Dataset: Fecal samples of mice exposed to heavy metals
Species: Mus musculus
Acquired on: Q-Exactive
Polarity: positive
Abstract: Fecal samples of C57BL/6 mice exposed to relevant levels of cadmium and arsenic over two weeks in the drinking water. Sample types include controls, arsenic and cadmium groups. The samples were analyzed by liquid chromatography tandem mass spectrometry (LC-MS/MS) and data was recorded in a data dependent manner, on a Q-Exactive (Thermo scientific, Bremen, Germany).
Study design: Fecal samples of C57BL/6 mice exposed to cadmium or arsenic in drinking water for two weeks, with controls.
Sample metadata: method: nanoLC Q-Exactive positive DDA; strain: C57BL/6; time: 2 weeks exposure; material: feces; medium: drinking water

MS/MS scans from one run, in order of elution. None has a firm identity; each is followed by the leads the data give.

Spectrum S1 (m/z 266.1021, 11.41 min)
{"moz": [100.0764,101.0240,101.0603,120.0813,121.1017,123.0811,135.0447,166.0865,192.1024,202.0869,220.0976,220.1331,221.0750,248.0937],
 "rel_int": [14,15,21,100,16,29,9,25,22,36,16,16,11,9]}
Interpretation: Tentatively N-succinyl-phenylalanine, O=C(O)CCC(=O)NC(Cc1ccccc1)C(=O)O or a related isomer (C13H15NO5, [M+H]+).
Annotated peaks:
248.0937 C13H14NO4+ loss of H2O
220.0976 C12H14NO3+ loss of CH2O2
202.0869 C12H12NO2+ loss of CH2O2 + H2O
192.1024 C11H14NO2+ loss of C2H2O3
166.0865 C9H12NO2+
135.0447 C8H7O2+
123.0811 C8H11O+
121.1017 C9H13+
120.0813 C8H10N+
101.0603 C5H9O2+
101.0240 C4H5O3+
100.0764 C5H10NO+
Chance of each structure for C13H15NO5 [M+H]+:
N-succinyl-phenylalanine, O=C(O)CCC(=O)NC(Cc1ccccc1)C(=O)O (35%)
none of these (65%)

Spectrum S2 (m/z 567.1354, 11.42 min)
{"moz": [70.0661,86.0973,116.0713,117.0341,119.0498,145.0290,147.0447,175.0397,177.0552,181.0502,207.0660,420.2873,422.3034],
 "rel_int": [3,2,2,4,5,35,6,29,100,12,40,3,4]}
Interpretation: Tentative composition C25H27O15+.
Annotated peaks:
207.0660 C11H11O4+
181.0502 C9H9O4+
177.0552 C10H9O3+
175.0397 C10H7O3+
147.0447 C9H7O2+
145.0290 C9H5O2+
119.0498 C8H7O+
Chance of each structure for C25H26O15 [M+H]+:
COc1cc(C=CC(=O)OC(C(=O)O)C(O)C(O)C(OC(=O)c2cc(OC)c(O)c(OC)c2)C(=O)O)ccc1O (in silico) (13%)
none of these (87%)

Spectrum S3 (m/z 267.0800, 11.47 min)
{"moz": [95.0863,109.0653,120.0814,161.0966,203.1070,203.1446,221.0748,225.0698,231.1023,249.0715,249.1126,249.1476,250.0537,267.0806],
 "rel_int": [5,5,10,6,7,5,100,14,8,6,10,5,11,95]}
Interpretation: Tentative composition C12H15N2O3S+.
Annotated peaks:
267.0806 C12H15N2O3S+ (precursor)
250.0537 C12H12NO3S+ loss of NH3
249.0715 C12H13N2O2S+ loss of H2O
225.0698 C10H13N2O2S+ loss of C2H2O
221.0748 C11H13N2OS+ loss of CH2O2
161.0966 C11H13O+
120.0814 C8H10N+
109.0653 C7H9O+
95.0863 C7H11+

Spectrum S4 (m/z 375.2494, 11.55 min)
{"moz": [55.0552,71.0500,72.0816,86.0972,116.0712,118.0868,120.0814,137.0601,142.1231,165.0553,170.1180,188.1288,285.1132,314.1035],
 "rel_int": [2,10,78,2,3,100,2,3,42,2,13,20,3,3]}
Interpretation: Tentative composition C18H35N2O6+.
Annotated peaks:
188.1288 C9H18NO3+
170.1180 C9H16NO2+
142.1231 C8H16NO+
118.0868 C5H12NO2+
72.0816 C4H10N+
71.0500 C4H7O+

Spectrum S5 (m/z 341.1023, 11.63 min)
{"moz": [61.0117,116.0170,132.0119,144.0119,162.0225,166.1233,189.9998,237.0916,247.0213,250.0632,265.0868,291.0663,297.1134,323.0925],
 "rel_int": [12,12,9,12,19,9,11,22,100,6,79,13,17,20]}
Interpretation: Ion C19H17O6+, likely [M+H]+ of C19H16O6; structure open.

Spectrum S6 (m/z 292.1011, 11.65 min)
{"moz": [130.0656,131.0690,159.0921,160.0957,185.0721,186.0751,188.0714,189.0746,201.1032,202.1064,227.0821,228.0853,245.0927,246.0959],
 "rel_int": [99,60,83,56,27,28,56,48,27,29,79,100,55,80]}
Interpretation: Ion formula C14H15N2O5+; adduct and structure open. Class: Carboxylic acids and derivatives. What was isolated is the M+1 isotope of that ion.

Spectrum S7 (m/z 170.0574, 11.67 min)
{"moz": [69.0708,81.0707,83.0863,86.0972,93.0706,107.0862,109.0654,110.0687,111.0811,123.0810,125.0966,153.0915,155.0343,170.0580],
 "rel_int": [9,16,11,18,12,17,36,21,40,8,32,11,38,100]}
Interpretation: By mass alone: 109.0654 C7H9O+, 93.0706 C7H9+, 86.0972 C5H12N+. Often a marker: 86.0972 (leucine or isoleucine immonium); isomers are possible. No confident formula. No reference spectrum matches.

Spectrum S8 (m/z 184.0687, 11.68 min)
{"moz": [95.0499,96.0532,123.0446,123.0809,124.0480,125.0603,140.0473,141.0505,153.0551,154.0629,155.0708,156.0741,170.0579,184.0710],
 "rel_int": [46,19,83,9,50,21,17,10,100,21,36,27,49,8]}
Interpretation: Ion C9H11O4+, likely [M+H]+ of C9H10O4; structure open. What was isolated is the M+1 isotope of that ion.

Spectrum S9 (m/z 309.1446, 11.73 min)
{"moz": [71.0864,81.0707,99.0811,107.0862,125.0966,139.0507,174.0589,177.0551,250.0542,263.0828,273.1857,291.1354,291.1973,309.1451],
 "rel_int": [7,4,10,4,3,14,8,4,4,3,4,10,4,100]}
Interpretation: Precursor loses H2O to 291.1354. Tentative formulas, best first: C15H21N2O5+ 0.52. The first would be C15H20N2O5 as [M+H]+. Under C15H21N2O5+: assigned ions: 291.1354 C15H19N2O4+, 177.0551 C10H9O3+, 139.0507 C6H7N2O2+, 125.0966 C8H13O+, 107.0862 C8H11+, 99.0811 C6H11O+, 81.0707 C6H9+, 71.0864 C5H11+. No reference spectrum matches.

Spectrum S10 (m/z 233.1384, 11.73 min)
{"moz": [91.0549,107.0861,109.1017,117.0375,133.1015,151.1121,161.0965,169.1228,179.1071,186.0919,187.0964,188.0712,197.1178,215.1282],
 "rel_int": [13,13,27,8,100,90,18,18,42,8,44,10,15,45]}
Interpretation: Tentatively 3-hydroxyundecanedioic acid, O=C(O)CCCCCCCC(O)CC(=O)O or a related isomer (C11H20O5, [M+H]+).
Annotated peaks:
215.1282 C11H19O4+ loss of H2O
197.1178 C11H17O3+ loss of 2 H2O
179.1071 C11H15O2+ loss of 3 H2O
169.1228 C10H17O2+ loss of CH2O2 + H2O
161.0965 C11H13O+ loss of H8O4
151.1121 C10H15O+ loss of CH6O4
133.1015 C10H13+
109.1017 C8H13+
107.0861 C8H11+
91.0549 C7H7+
Chance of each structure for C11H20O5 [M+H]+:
3-hydroxyundecanedioic acid, O=C(O)CCCCCCCC(O)CC(=O)O (22%)
none of these (78%)

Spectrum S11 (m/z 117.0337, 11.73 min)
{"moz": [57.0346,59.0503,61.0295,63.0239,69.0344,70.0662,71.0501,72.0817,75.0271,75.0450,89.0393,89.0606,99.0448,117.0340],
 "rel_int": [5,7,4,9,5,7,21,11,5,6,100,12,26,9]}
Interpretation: Tentative composition C8H5O+.
Annotated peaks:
117.0340 C8H5O+ (precursor)
89.0393 C7H5+ loss of CO
63.0239 C5H3+ loss of C3H2O

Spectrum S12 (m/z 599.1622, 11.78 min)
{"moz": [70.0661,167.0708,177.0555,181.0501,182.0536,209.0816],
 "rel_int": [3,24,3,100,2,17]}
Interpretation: Tentative composition C26H31O16+.
Annotated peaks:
209.0816 C11H13O4+
181.0501 C9H9O4+
167.0708 C9H11O3+

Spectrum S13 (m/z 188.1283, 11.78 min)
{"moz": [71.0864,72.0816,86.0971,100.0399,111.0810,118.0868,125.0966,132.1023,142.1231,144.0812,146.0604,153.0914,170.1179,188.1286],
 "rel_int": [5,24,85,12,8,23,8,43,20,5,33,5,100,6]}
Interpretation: Ion C9H18NO3+, likely [M+H]+ of C9H17NO3; structure open. A better scan would help confirm this.
Annotated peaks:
188.1286 C9H18NO3+ (precursor)
170.1179 C9H16NO2+ loss of H2O
153.0914 C9H13O2+ loss of H2O + NH3
142.1231 C8H16NO+ loss of CH2O2
132.1023 C6H14NO2+ loss of C3H4O
125.0966 C8H13O+ loss of CH5NO2
118.0868 C5H12NO2+ loss of C4H6O
111.0810 C7H11O+ loss of C2H7NO2
100.0399 C4H6NO2+ loss of C5H12O
86.0971 C5H12N+
72.0816 C4H10N+
71.0864 C5H11+
Chance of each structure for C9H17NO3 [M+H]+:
4-oxo-4-(pentylamino)butanoic acid, CCCCCNC(=O)CCC(=O)O (37%)
none of these (63%)

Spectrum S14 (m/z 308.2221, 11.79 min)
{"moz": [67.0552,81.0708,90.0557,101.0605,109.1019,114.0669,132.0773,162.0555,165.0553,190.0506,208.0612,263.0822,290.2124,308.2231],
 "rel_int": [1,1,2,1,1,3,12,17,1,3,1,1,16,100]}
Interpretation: Tentative composition C18H30NO3+.
Annotated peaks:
308.2231 C18H30NO3+ (precursor)
290.2124 C18H28NO2+ loss of H2O
165.0553 C9H9O3+
162.0555 C9H8NO2+
109.1019 C8H13+
101.0605 C5H9O2+
90.0557 C3H8NO2+
81.0708 C6H9+
67.0552 C5H7+

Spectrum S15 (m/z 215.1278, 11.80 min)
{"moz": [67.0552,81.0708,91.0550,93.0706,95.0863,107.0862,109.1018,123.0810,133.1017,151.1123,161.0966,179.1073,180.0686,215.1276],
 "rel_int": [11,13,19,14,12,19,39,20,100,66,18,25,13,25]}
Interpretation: A weak lead: FA 11:2;O2, C11H18O4, [M+H]+.
Annotated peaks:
215.1276 C11H19O4+ (precursor)
179.1073 C11H15O2+ loss of 2 H2O
161.0966 C11H13O+ loss of 3 H2O
151.1123 C10H15O+ loss of CH2O2 + H2O
133.1017 C10H13+ loss of CH6O4
123.0810 C8H11O+ loss of C3H8O3
109.1018 C8H13+
107.0862 C8H11+
95.0863 C7H11+
93.0706 C7H9+
91.0550 C7H7+
81.0708 C6H9+
67.0552 C5H7+

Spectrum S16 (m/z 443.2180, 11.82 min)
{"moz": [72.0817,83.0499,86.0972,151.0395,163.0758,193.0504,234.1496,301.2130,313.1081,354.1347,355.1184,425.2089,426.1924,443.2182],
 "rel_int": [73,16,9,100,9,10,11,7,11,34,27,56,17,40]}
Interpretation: Tentative composition C24H31N2O6+.
Annotated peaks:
443.2182 C24H31N2O6+ (precursor)
426.1924 C24H28NO6+ loss of NH3
425.2089 C24H29N2O5+ loss of H2O
355.1184 C20H19O6+ loss of C4H12N2
354.1347 C20H20NO5+ loss of C4H11NO
313.1081 C18H17O5+
234.1496 C14H20NO2+
193.0504 C10H9O4+
163.0758 C10H11O2+
151.0395 C8H7O3+
86.0972 C5H12N+
83.0499 C5H7O+
72.0817 C4H10N+

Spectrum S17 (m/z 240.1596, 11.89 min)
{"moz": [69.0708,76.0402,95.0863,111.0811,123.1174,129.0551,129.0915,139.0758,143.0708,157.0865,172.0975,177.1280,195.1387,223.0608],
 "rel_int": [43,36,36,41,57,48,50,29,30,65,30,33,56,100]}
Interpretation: Ion C13H22NO3+, likely [M+H]+ of C13H21NO3; structure open.
Annotated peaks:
195.1387 C12H19O2+ loss of CH3NO
177.1280 C12H17O+ loss of CH5NO2
172.0975 C8H14NO3+ loss of C5H8
157.0865 C8H13O3+ loss of C5H9N
143.0708 C7H11O3+ loss of C6H11N
139.0758 C8H11O2+
129.0915 C7H13O2+
129.0551 C6H9O3+
123.1174 C9H15+
111.0811 C7H11O+
95.0863 C7H11+
76.0402 C2H6NO2+
69.0708 C5H9+

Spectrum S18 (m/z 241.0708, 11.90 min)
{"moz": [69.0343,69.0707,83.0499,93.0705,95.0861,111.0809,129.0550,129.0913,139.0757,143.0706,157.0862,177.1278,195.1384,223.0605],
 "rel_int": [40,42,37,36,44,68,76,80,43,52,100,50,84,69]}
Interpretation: Ion C11H13O6+, likely [M+H]+ of C11H12O6; structure open.
Annotated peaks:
223.0605 C11H11O5+ loss of H2O
157.0862 C8H13O3+ loss of C3O3
143.0706 C7H11O3+ loss of C4H2O3
139.0757 C8H11O2+
129.0550 C6H9O3+
111.0809 C7H11O+
95.0861 C7H11+
93.0705 C7H9+
83.0499 C5H7O+
69.0707 C5H9+
69.0343 C4H5O+

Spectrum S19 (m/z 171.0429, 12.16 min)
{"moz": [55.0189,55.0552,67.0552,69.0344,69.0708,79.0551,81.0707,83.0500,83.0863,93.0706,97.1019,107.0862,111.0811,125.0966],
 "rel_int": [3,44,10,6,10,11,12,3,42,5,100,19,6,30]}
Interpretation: By mass alone: 79.0551 C6H7+, 69.0344 C4H5O+, 67.0552 C5H7+. No confident formula. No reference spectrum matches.

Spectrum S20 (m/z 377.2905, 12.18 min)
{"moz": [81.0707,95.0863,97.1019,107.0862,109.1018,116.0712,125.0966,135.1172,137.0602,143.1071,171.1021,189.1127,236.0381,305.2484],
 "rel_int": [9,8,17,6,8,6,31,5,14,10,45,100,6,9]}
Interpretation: Tentative composition C20H41O6+. This ion alone may not settle the call.
Annotated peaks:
305.2484 C20H33O2+ loss of H8O4
189.1127 C9H17O4+
171.1021 C9H15O3+
143.1071 C8H15O2+
137.0602 C8H9O2+
135.1172 C10H15+
125.0966 C8H13O+
109.1018 C8H13+
107.0862 C8H11+
97.1019 C7H13+
95.0863 C7H11+
81.0707 C6H9+

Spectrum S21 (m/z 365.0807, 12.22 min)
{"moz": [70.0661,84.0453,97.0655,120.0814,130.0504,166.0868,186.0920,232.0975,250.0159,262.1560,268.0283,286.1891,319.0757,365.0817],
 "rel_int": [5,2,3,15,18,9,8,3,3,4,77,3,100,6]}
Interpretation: Tentative composition C16H17N2O6S+. This ion alone may not settle the call.
Annotated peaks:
365.0817 C16H17N2O6S+ (precursor)
319.0757 C15H15N2O4S+ loss of CH2O2
268.0283 C11H10NO5S+ loss of C5H7NO
186.0920 C12H12NO+
166.0868 C9H12NO2+
130.0504 C5H8NO3+
120.0814 C8H10N+
70.0661 C4H8N+

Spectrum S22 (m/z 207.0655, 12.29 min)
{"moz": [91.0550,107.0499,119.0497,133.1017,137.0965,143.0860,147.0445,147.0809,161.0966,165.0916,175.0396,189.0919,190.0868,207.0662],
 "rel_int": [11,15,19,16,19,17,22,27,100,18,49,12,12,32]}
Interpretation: Ion formula C11H11O4+; adduct and structure open.

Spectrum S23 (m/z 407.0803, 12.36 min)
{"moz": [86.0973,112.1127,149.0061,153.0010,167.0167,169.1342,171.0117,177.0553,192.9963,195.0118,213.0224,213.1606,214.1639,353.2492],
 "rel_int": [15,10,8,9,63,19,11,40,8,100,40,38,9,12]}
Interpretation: Tentative formulas, best first: C11H23N2O10S2+ 0.68. Under C11H23N2O10S2+: peaks explained: 213.1606 C11H21N2O2+, 213.0224 C9H9O4S+, 195.0118 C9H7O3S+, 192.9963 C9H5O3S+, 177.0553 C10H9O3+, 171.0117 C7H7O3S+, 169.1342 C9H17N2O+, 167.0167 C8H7O2S+, 153.0010 C7H5O2S+, 149.0061 C8H5OS+, 112.1127 C7H14N+, 86.0973 C5H12N+. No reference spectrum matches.

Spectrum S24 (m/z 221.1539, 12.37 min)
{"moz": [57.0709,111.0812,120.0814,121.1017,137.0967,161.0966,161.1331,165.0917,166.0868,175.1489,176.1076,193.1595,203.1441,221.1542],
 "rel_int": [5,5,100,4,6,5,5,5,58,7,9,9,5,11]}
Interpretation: By mass alone: 137.0967 C9H13O+, 111.0812 C7H11O+, 57.0709 C4H9+. No confident formula. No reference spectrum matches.

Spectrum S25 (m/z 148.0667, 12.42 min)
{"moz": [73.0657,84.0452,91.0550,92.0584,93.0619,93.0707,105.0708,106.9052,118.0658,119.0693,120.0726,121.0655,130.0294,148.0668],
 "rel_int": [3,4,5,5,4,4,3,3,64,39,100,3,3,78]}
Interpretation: Precursor loses CO to 120.0726. No confident formula. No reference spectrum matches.

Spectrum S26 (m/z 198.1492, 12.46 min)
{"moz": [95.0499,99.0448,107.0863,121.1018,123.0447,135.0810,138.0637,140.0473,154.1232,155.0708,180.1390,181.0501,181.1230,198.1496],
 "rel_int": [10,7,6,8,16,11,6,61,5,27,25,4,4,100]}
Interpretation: Ion formula C11H20NO2+; adduct and structure open.

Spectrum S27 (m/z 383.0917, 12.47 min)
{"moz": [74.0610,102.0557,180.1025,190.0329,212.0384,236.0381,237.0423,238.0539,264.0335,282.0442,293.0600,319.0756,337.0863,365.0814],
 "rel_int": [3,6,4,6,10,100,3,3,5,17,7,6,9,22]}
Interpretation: Ion C16H19N2O7S+, likely [M+H]+ of C16H18N2O7S; structure open.
Annotated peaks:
365.0814 C16H17N2O6S+ loss of H2O
337.0863 C15H17N2O5S+ loss of CH2O2
319.0756 C15H15N2O4S+ loss of CH2O2 + H2O
293.0600 C13H13N2O4S+ loss of C3H6O3
282.0442 C12H12NO5S+
264.0335 C12H10NO4S+
236.0381 C11H10NO3S+
212.0384 C9H10NO3S+
190.0329 C10H8NOS+
180.1025 C10H14NO2+
102.0557 C4H8NO2+

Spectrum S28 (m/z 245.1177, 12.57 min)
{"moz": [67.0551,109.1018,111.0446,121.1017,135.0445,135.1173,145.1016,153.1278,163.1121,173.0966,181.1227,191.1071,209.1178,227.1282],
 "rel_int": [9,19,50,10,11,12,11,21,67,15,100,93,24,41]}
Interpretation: Ion formula C15H17O3+; adduct and structure open.
Annotated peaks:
191.1071 C12H15O2+ loss of C3H2O
173.0966 C12H13O+ loss of C3H4O2
163.1121 C11H15O+ loss of C4H2O2
145.1016 C11H13+
135.0445 C8H7O2+
121.1017 C9H13+
111.0446 C6H7O2+
109.1018 C8H13+
67.0551 C5H7+

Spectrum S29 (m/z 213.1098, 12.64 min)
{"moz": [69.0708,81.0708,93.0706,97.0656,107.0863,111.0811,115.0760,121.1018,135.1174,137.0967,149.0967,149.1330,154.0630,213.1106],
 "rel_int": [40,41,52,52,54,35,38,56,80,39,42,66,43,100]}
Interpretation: Ion C9H18NaO4+, likely [M+Na]+ of C9H18O4; structure open. This ion alone may not settle the call.
Annotated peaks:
213.1106 C9H18NaO4+ (precursor)
137.0967 C9H13O+ loss of H5NaO3
121.1018 C9H13+ loss of H5NaO4
115.0760 C6H11O2+ loss of C3H7NaO2
111.0811 C7H11O+
107.0863 C8H11+
97.0656 C6H9O+
93.0706 C7H9+
81.0708 C6H9+
69.0708 C5H9+
